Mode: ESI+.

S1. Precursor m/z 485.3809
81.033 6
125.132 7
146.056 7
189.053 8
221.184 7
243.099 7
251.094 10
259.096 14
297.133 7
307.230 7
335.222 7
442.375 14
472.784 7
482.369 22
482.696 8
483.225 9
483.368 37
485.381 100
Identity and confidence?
Best ion formula, uncertain: C26H54NaO6+. This ion alone may not settle the call. Retention time: 10.6 min.

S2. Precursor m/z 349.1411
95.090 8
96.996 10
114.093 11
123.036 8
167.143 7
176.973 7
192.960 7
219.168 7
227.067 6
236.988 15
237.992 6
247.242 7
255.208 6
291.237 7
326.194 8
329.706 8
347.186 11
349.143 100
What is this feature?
Fragments with one fitting formula: 167.143 C11H19O+. Formula: undetermined. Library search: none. Retention time: 10.6 min.

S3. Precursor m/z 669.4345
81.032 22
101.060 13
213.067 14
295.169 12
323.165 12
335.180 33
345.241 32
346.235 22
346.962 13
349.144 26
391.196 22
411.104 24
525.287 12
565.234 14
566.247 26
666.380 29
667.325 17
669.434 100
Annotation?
Best ion formula, uncertain: C40H61O8+. A better scan would help confirm this. Much of the strong signal is not assigned to this ion. Retention time: 10.6 min.

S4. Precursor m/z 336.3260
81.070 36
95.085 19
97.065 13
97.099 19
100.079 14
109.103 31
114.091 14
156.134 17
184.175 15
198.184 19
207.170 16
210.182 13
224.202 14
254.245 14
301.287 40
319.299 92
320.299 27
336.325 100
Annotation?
Tentatively the lipid FA 22:2 amide (C22H41NO, [M+H]+). Retention time: 10.6 min.

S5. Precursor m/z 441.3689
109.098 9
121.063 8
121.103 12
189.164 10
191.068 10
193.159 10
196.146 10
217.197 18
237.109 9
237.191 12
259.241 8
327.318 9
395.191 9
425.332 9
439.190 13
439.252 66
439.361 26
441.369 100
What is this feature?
Formula: undetermined. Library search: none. Retention time: 10.6 min.

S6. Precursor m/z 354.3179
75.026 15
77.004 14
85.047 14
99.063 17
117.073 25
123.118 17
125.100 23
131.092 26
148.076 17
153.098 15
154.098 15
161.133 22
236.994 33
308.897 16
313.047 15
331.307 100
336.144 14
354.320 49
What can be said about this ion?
Fragments with one fitting formula: 154.098 C7H12N3O+. Formula: undetermined. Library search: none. Retention time: 10.6 min.

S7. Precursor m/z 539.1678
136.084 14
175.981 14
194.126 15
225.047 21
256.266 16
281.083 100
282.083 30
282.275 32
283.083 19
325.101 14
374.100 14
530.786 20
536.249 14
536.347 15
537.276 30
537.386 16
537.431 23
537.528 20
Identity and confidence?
Ion formula C30H28NaO8+; adduct and structure open. A better scan would help confirm this. Much of the strong signal is not assigned to this ion. Retention time: 10.6 min.

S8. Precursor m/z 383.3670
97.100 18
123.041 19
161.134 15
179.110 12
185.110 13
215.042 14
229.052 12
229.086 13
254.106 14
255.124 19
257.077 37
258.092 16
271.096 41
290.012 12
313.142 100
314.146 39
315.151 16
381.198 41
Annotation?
Best ion formula, uncertain: C28H47+. The call may need more than this one scan. Much of the strong signal is not assigned to this ion. Retention time: 10.6 min.

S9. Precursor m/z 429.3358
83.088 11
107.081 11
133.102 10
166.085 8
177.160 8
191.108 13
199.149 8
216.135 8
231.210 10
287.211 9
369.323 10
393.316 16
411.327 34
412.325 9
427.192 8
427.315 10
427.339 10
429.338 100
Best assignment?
Ion formula C28H45O3+; adduct and structure open. Retention time: 10.6 min.

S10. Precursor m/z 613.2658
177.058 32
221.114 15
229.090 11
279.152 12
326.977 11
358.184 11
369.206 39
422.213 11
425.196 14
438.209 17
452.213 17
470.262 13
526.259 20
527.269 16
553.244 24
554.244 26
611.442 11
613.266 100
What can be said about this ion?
Neutral losses: C2H4O2 to 553.244. Formula: undetermined. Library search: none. Retention time: 10.7 min.

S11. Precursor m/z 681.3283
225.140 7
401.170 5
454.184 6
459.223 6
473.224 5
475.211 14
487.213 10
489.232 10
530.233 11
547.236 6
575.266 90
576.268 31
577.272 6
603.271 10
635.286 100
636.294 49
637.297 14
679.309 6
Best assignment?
Best ion formula, uncertain: C39H45N4O7+. Estimated probability 0.65. Retention time: 10.7 min.
Fragment ions: m/z 401.170 C21H25N2O6+; m/z 459.223 C23H31N4O6+; m/z 473.224 C32H29N2O2+; m/z 475.211 C29H31O6+; m/z 487.213 C31H27N4O2+; m/z 489.232 C36H29N2+; m/z 530.233 C35H32NO4+; m/z 547.236 C38H31N2O2+; m/z 575.266 C35H35N4O4+; m/z 635.286 C37H39N4O6+ (C2H6O lost)

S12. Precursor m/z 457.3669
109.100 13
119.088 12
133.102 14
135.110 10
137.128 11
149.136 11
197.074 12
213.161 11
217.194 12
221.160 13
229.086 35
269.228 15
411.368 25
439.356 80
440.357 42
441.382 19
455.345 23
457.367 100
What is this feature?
Ion formula C30H49O3+; adduct and structure open. Retention time: 10.8 min.

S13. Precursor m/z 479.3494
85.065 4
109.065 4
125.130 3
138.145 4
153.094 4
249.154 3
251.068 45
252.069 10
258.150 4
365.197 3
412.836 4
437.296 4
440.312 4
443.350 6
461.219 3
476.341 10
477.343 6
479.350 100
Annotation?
Ion formula C30H48NaO3+; adduct and structure open. This ion alone may not settle the call. Retention time: 10.8 min.

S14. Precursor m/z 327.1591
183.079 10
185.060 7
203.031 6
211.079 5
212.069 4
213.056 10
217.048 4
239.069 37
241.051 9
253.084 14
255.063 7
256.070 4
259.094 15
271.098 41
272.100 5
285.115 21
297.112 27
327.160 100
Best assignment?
Ion formula C20H23O4+; adduct and structure open. A better scan would help confirm this. Retention time: 10.8 min.

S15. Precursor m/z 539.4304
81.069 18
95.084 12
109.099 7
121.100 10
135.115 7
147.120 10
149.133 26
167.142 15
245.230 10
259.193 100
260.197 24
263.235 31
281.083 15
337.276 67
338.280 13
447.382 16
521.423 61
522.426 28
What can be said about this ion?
Best ion formula, uncertain: C32H59O6+. A better scan would help confirm this. Retention time: 10.8 min.

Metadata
Organism or sample type: Citrus sinensis
Mass spectrometer: maXis 4G
Preparation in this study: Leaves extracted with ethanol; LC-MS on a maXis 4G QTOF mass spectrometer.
Extract: ethanol
Material: leaf
Method: maXis 4G LC-MS
Title: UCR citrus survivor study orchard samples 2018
